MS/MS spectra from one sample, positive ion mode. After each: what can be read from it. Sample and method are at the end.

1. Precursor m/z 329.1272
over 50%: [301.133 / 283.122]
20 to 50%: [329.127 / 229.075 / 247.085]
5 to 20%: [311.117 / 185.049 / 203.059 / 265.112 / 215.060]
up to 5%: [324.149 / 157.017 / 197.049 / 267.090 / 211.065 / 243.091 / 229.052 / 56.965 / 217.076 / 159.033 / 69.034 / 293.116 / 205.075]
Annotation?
Likely metal adduct ion. Confidence 0.79. It comes off at 168 s.

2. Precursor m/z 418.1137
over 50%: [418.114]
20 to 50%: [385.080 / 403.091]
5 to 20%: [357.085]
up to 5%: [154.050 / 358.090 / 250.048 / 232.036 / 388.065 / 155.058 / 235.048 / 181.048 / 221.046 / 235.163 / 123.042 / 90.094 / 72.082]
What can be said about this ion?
Likely formula C20H19NO9 ([M+H]+, ion C20H20NO9+). Confidence 0.82. It comes off at 170 s.

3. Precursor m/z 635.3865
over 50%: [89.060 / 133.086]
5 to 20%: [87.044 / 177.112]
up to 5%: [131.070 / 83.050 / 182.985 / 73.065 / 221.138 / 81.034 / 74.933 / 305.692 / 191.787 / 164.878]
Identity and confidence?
Likely HO-PEG14-OH, OCCOCCOCCOCCOCCOCCOCCOCCOCCOCCOCCOCCOCCOCCO (C28H58O15, [M+H]+). Class: Organooxygen compounds. Confidence 0.82. It comes off at 171 s.
Candidates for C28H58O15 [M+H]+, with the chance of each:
- HO-PEG14-OH, OCCOCCOCCOCCOCCOCCOCCOCCOCCOCCOCCOCCOCCOCCO 0.82
- not listed 0.18

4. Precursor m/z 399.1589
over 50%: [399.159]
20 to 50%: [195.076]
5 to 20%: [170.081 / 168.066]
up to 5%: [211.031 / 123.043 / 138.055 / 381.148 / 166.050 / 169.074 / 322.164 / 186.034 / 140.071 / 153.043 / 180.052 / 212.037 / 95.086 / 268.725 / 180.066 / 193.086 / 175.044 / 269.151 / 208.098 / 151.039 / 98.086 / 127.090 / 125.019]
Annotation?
Low-mass fragments fit 170.081 C8H12NO3+, 168.066 C8H10NO3+, 138.055 C7H8NO2+. Formula candidates: C18H27N2O6S+ (score 0.15, explains 86%). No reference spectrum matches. It comes off at 172 s.

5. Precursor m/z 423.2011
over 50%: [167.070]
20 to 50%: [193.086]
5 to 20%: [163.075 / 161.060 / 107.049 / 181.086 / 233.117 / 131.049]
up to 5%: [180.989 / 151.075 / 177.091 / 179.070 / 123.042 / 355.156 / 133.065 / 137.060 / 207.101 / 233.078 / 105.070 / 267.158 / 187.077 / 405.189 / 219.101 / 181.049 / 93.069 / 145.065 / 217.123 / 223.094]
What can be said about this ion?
Tentatively 5,5'-Dimethoxysecoisolariciresinol, COc1cc(CC(CO)C(CO)Cc2cc(OC)c(O)c(OC)c2)cc(OC)c1O (C22H30O8, [M+H]+). Class: Dibenzylbutane lignans. Confidence 0.55. It comes off at 172 s.
Candidates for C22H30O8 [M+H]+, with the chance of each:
- 5,5'-Dimethoxysecoisolariciresinol, COc1cc(CC(CO)C(CO)Cc2cc(OC)c(O)c(OC)c2)cc(OC)c1O 0.55
- COc1cc(CC(O)C(O)CC(O)CCc2cc(OC)c(O)c(OC)c2)ccc1O 0.04
- not listed 0.41

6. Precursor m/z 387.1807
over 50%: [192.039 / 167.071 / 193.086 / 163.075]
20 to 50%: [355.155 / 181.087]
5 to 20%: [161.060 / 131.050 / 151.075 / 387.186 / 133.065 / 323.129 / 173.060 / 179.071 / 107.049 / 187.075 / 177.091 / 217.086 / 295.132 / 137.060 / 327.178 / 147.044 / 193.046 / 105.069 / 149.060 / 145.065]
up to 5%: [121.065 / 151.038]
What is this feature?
Neutral losses: CH4O to 355.155. Best ion formula, uncertain: C22H27O6+. Confidence 0.63. It comes off at 172 s.

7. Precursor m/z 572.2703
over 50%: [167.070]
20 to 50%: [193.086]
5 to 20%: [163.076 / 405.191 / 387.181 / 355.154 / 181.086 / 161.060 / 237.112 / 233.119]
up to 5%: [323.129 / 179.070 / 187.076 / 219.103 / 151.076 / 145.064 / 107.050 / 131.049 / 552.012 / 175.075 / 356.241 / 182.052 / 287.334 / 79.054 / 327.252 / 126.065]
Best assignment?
Tentatively Ssioriside, COc1cc(CC(CO)C(COC2OCC(O)C(O)C2O)Cc2cc(OC)c(O)c(OC)c2)cc(OC)c1O or a related isomer (C27H38O12, [M+NH4]+). Confidence 0.68. It comes off at 173 s.
Candidates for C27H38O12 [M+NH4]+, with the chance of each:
- Ssioriside, COc1cc(CC(CO)C(COC2OCC(O)C(O)C2O)Cc2cc(OC)c(O)c(OC)c2)cc(OC)c1O 0.68
- not listed 0.32

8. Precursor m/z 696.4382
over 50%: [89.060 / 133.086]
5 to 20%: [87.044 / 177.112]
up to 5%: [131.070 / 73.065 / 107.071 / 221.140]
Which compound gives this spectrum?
Likely HO-PEG15-OH, OCCOCCOCCOCCOCCOCCOCCOCCOCCOCCOCCOCCOCCOCCOCCO (C30H62O16, [M+NH4]+). Confidence 0.89. It comes off at 173 s.
Candidates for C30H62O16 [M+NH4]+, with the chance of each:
- HO-PEG15-OH, OCCOCCOCCOCCOCCOCCOCCOCCOCCOCCOCCOCCOCCOCCOCCO 0.89
- not listed 0.11

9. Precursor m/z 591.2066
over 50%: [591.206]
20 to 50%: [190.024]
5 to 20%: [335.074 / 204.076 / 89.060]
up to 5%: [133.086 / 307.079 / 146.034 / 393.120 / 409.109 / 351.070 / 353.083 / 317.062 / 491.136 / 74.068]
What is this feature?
Best ion formula, uncertain: C27H36NaO13+. A better scan would help confirm this. Confidence 0.66. It comes off at 174 s.
Candidates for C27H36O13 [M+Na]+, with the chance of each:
- COc1cc(C(=O)OCC2OC(OCC(CO)Oc3ccc(CCCO)cc3OC)C(O)C(O)C2O)ccc1O 0.34
- not listed 0.66

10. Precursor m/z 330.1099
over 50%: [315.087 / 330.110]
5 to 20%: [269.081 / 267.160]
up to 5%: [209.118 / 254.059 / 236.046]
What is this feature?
Likely metal adduct ion. Confidence 0.59. It comes off at 175 s.

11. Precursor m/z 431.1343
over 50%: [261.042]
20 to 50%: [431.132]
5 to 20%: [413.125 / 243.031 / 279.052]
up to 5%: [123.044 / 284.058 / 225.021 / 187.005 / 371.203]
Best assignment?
Neutral losses: H2O to 413.125. The ion is C22H23O9+. A better scan would help confirm this. Much of the strong signal is not assigned to this ion. It comes off at 176 s.

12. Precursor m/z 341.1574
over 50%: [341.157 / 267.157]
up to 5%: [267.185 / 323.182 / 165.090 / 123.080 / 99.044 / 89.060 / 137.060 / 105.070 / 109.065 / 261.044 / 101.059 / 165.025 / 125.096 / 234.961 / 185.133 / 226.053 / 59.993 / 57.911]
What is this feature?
Neutral losses: C2H2O3 to 267.157. Best ion formula, uncertain: C15H26NaO7+. Confidence 0.64. It comes off at 176 s.

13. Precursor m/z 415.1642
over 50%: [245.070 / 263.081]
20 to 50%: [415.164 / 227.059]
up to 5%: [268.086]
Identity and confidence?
Formula candidates: C17H27N4O6S+ (score 0.15, explains 96%). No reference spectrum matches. It comes off at 176 s.

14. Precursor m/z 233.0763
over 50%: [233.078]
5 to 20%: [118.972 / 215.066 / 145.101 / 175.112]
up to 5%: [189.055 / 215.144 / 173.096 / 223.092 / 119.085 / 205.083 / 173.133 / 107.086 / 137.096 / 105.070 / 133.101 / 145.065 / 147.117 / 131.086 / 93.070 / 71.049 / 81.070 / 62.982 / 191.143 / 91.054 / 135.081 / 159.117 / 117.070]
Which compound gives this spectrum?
Neutral losses: H2O to 215.066. Low-mass fragments fit 133.101 C10H13+, 107.086 C8H11+, 105.070 C8H9+. Formula candidates: C11H18ClOS+ (score 0.11, explains 59%). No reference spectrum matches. It comes off at 177 s.

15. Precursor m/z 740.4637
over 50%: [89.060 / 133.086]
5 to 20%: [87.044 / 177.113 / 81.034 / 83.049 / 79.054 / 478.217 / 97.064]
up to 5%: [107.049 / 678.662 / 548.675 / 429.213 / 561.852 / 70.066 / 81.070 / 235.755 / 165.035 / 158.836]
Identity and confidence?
Likely HO-PEG16-OH, OCCOCCOCCOCCOCCOCCOCCOCCOCCOCCOCCOCCOCCOCCOCCOCCO (C32H66O17, [M+NH4]+). Class: Organooxygen compounds. Confidence 0.80. It comes off at 178 s.
Candidates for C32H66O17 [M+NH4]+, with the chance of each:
- HO-PEG16-OH, OCCOCCOCCOCCOCCOCCOCCOCCOCCOCCOCCOCCOCCOCCOCCOCCO 0.80
- not listed 0.20

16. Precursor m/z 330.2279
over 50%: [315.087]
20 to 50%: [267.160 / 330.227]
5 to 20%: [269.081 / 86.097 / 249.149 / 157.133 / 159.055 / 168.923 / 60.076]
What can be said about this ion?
The ion is C17H32NO5+. It comes off at 179 s.

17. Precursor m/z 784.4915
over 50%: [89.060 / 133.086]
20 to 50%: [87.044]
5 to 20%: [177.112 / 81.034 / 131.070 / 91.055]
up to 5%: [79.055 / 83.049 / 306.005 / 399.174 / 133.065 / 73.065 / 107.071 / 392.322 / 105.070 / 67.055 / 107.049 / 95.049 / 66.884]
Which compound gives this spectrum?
Likely HO-PEG17-OH, OCCOCCOCCOCCOCCOCCOCCOCCOCCOCCOCCOCCOCCOCCOCCOCCOCCO (C34H70O18, [M+NH4]+). Confidence 0.85. It comes off at 180 s.
Candidates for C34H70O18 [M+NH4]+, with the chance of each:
- HO-PEG17-OH, OCCOCCOCCOCCOCCOCCOCCOCCOCCOCCOCCOCCOCCOCCOCCOCCOCCO 0.85
- not listed 0.15

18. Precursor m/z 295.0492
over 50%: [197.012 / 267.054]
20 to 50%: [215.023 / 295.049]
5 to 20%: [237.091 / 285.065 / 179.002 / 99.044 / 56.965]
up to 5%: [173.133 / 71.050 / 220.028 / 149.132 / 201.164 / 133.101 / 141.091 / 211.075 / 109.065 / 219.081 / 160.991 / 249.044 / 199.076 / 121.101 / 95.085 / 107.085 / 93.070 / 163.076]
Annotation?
Neutral losses: CO to 267.054. Low-mass fragments fit 99.044 C5H7O2+. Formula candidates: C11H11N4O4S+ (score 0.60, explains 60%); C10H17O6P2+ (score 0.37, explains 65%). Top candidate: [M+H]+ of C11H10N4O4S. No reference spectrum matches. It comes off at 183 s.

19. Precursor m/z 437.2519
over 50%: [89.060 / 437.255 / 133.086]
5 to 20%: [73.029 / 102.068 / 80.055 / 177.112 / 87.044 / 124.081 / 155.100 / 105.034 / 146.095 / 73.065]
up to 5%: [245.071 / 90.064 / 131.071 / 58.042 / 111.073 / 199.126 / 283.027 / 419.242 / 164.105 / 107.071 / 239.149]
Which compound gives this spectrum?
Low-mass fragments fit 133.086 C6H13O3+, 89.060 C4H9O2+, 73.029 C3H5O2+. Formula candidates: C24H37O7+ (score 0.71, explains 64%). Top candidate: [M+H]+ of C24H36O7. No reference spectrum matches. It comes off at 184 s.

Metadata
Organism or sample type: Homo sapiens
Acquired on: Q Exactive
Study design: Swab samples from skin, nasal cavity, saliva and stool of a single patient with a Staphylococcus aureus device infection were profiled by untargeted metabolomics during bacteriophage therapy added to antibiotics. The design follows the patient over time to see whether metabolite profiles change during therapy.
Sample: extract: methanol-water (4:1); time: day 18; clinical group: Staphylococcus aureus device infection; treatment: bacteriophage therapy with antibiotics; method: C18 reverse phase, positive ESI, Q Exactive; material: saliva swab
Title: Bacteriophage
